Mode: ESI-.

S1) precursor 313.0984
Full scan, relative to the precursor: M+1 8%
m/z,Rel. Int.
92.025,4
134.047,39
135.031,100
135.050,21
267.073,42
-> C11H14N5O6-; most likely C11H15N5O6 as [M-H]-. No structure assigned. The selected precursor is its M+1 isotope peak. Confidence 0.87. Retention time: 3.8 min. CE 35.

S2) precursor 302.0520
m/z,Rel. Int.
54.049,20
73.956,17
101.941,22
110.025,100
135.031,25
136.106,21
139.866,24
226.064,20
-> Tentative composition C11H12NO9-. This scan alone may not settle the call. The spectrum may be mixed. Retention time: 3.7 min. CE 35.

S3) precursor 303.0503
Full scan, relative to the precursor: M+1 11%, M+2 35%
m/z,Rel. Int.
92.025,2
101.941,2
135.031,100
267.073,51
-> Likely Inosine, O=c1nc[nH]c2c1ncn2C1OC(CO)C(O)C1O (C10H12N4O5, [M+Cl]-). Confidence 0.78. Retention time: 3.9 min. CE 35.
Peak assignments: m/z 135.031 C5H3N4O-; m/z 267.073 C10H11N4O5-
Chance of each structure for C10H12N4O5 [M+Cl]-: Inosine, O=c1nc[nH]c2c1ncn2C1OC(CO)C(O)C1O: 78%; other: 22%

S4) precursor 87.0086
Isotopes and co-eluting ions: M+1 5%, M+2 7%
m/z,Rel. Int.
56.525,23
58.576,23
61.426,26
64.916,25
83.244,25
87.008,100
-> Composition C3H3O3-; not identified further. May be an in-source fragment. Retention time: 3.8 min. CE 35.

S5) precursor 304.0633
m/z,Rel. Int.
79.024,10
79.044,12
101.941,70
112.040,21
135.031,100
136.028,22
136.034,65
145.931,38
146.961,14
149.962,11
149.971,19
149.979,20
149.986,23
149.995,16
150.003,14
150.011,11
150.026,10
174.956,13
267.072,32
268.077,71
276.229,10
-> Likely inorganic or metal-containing ion. This scan alone may not settle the call. Confidence 0.78. The spectrum may be mixed. Retention time: 3.9 min. CE 35.

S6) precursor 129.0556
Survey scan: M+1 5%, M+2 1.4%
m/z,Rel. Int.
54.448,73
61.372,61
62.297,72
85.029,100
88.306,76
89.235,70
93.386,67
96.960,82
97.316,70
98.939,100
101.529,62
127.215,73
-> Tentative composition C6H9O3-. Some main peaks are unassigned, so the spectrum may be mixed. Retention time: 3.8 min. CE 35.

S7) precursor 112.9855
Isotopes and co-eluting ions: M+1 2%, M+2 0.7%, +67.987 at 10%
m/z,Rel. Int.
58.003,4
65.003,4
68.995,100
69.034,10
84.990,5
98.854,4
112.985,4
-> Likely Trifluoroacetic acid, O=C(O)C(F)(F)F (C2HF3O2, [M-H]-). Likely class: Carboxylic acids and derivatives. Confidence 0.81. Retention time: 3.7 min. CE 35.
Peak assignments: m/z 68.995 CF3-; m/z 84.990 CF3O-; m/z 112.985 precursor
Chance of each structure for C2HF3O2 [M-H]-: Trifluoroacetic acid, O=C(O)C(F)(F)F: 81%; other: 19%

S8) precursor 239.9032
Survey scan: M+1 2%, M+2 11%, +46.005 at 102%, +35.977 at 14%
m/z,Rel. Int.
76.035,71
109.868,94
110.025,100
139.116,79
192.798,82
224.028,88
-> Likely inorganic or metal-containing ion. This scan alone may not settle the call. Confidence 0.78. Retention time: 3.8 min. CE 35.

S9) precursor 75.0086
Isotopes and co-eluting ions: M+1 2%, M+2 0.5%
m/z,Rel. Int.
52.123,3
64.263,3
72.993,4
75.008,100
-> Composition C2H3O3-; not identified further. This scan alone may not settle the call. Retention time: 3.7 min. CE 35.

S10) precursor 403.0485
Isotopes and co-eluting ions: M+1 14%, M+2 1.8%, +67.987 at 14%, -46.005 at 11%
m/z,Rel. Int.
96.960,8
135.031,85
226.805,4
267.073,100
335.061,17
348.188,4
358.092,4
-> Formula candidates: C13H16N4O7PS- (score 0.17, explains 69%). Retention time: 3.9 min. CE 35.

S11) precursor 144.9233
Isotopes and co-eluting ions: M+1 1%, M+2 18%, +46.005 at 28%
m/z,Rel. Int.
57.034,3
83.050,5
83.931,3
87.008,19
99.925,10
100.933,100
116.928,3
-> Likely inorganic or metal-containing ion. Confidence 0.80. Retention time: 3.8 min. CE 35.

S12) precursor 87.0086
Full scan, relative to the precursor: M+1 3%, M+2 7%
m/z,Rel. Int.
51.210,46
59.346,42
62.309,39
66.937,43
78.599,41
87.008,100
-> Composition C3H3O3-; not identified further. May be an in-source fragment. Some main peaks are unassigned, so the spectrum may be mixed. Retention time: 3.8 min. CE 35.

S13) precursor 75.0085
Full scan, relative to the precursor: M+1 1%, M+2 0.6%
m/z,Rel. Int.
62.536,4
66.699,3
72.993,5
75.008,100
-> Composition C2H3O3-; not identified further. This scan alone may not settle the call. Retention time: 3.9 min. CE 35.

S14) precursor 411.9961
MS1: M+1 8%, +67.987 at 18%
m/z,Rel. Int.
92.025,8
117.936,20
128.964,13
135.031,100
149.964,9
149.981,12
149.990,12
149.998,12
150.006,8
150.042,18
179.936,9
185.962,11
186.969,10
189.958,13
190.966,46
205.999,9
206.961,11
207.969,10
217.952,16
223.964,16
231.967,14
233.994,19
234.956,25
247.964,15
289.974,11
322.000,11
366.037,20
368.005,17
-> Precursor loses CO2 to 368.005. Retention time: 3.9 min. CE 35.

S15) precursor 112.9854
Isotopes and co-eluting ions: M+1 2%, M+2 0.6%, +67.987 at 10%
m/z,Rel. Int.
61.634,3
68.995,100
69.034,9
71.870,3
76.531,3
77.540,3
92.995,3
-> Tentatively Trifluoroacetic acid, O=C(O)C(F)(F)F (C2HF3O2, [M-H]-). Confidence 0.54. Retention time: 3.9 min. CE 35.
Peak assignments: m/z 68.995 CF3-
Chance of each structure for C2HF3O2 [M-H]-: Trifluoroacetic acid, O=C(O)C(F)(F)F: 54%; other: 46%

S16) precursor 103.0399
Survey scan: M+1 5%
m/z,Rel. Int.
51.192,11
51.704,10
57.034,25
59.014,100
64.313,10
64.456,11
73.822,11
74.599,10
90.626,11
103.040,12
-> Composition C4H7O3-; not identified further. Confidence 1.00. Retention time: 3.8 min. CE 35.
Peak assignments: m/z 57.034 C3H5O-; m/z 59.014 C2H3O2-; m/z 103.040 precursor

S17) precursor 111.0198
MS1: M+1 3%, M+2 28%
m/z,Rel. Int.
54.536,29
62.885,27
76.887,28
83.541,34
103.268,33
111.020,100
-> Tentative composition C4H3N2O2-. May be an in-source fragment. Some main peaks are unassigned, so the spectrum may be mixed. Retention time: 3.9 min. CE 35.

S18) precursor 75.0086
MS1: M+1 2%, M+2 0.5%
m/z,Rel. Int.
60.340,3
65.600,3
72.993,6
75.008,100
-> Composition C2H3O3-; not identified further. This scan alone may not settle the call. Retention time: 3.8 min. CE 35.

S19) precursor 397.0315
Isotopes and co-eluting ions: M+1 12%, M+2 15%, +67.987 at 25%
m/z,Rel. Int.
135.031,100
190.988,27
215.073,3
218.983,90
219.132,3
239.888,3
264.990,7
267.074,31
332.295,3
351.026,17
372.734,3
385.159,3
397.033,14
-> Precursor loses CH2O2 to 351.026. Retention time: 3.9 min. CE 35.

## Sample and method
Organism: Homo sapiens
Instrument: Thermo Fusion Tribrid Orbitrap
Study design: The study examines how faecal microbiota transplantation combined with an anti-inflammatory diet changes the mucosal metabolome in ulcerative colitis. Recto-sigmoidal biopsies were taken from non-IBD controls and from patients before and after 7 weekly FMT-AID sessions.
Material: colon biopsy
Clinical group: non-IBD control
Treatment: none (non-IBD control)
This injection: chromatography: Reversed phase; ACQUITY UPLC CSH C18 (100 x 1 mm, 1.7 um); factor: Control
Dataset: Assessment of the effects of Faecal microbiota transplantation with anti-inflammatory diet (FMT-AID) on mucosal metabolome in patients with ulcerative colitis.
